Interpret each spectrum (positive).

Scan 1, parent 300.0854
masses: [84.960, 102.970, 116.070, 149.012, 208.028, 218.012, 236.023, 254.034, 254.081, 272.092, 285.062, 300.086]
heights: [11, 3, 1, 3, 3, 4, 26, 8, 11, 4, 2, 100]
Losses from the precursor: CO to 272.092, CH2O2 to 254.081. Formula: undetermined. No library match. Observed at 3.6 min.

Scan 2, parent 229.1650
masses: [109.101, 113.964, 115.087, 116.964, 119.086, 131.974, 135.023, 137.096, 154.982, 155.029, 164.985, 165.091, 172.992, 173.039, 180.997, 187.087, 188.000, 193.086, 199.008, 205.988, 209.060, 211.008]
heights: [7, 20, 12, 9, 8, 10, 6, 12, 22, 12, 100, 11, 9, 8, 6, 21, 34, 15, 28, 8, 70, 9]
Tentative composition C10H21N4O2+. This spectrum alone may not be enough to confirm it. Much of the strong signal is not assigned to this ion. Observed at 3.6 min.

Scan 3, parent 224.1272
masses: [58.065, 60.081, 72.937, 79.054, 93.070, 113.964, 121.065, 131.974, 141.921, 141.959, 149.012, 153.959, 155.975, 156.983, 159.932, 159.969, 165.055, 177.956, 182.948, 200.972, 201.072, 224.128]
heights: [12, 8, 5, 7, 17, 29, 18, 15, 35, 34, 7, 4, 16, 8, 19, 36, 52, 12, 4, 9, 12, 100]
The ion is C12H18NO3+. This scan alone may not settle the call. Much of the strong signal is not assigned to this ion. Observed at 3.6 min.

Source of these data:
Source: Gorilla gorilla
Acquired on: Q Exactive
Preparation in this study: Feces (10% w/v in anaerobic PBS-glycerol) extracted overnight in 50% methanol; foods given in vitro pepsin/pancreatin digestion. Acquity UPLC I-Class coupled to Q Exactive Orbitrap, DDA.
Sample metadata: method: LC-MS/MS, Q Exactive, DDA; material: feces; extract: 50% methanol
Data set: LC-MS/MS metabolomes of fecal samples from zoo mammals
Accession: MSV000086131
